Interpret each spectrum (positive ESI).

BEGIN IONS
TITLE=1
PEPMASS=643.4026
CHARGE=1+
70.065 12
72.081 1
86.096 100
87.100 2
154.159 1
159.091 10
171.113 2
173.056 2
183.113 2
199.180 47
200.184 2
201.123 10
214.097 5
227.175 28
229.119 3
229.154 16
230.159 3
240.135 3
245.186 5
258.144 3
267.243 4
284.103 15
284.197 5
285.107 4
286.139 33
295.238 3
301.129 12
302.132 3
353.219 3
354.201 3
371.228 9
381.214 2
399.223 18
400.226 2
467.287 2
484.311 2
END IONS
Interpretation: C30H55N6O9+; most likely C30H54N6O9 as [M+H]+. No structure assigned. Likely class: Carboxylic acids and derivatives. Estimated probability 0.80. Retention 3.9 min.
Candidates for C30H54N6O9 [M+H]+, with the chance of each: CCC(C)C(N)C(=O)NC(CC(=O)O)C(=O)NCC(=O)NC(CC(C)C)C(=O)NC(C(=O)NC(C(=O)O)C(C)CC)C(C)CC (in silico) (11%); none of these (89%)
Fragment ions: 70.065 = C4H8N+; 86.096 = C5H12N+; 159.091 = C10H11N2+; 199.180 = C11H23N2O+; 201.123 = C9H17N2O3+; 214.097 = C12H12N3O+; 227.175 = C12H23N2O2+; 229.154 = C11H21N2O3+; 245.186 = C12H25N2O3+; 284.103 = C15H14N3O3+; 284.197 = C14H26N3O3+; 286.139 = C12H20N3O5+; 301.129 = C15H17N4O3+; 399.223 = C18H31N4O6+

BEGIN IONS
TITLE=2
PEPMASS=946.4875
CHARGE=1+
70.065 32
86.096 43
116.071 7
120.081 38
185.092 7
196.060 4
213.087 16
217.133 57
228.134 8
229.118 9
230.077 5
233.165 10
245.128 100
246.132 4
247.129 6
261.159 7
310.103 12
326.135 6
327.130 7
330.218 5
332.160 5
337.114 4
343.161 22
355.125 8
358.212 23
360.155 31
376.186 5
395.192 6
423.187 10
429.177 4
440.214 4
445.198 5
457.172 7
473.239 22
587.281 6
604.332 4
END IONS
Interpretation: By mass alone: 120.081 C8H10N+, 116.071 C5H10NO2+, 86.096 C5H12N+, 70.065 C4H8N+. Formula: undetermined. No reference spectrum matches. Retention 4.0 min.

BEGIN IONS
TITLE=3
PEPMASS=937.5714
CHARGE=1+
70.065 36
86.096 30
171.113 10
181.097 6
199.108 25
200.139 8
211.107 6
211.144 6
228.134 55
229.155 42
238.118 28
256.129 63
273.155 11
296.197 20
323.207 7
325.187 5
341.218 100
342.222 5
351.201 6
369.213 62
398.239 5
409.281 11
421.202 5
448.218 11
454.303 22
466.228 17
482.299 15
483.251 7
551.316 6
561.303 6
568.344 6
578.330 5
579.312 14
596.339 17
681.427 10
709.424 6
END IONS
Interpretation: By mass alone: 171.113 C8H15N2O2+, 86.096 C5H12N+, 70.065 C4H8N+. Formula: undetermined. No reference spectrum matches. Retention 4.0 min.

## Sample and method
Species named by the depositors: Mammalia
Mass spectrometer: Q Exactive
This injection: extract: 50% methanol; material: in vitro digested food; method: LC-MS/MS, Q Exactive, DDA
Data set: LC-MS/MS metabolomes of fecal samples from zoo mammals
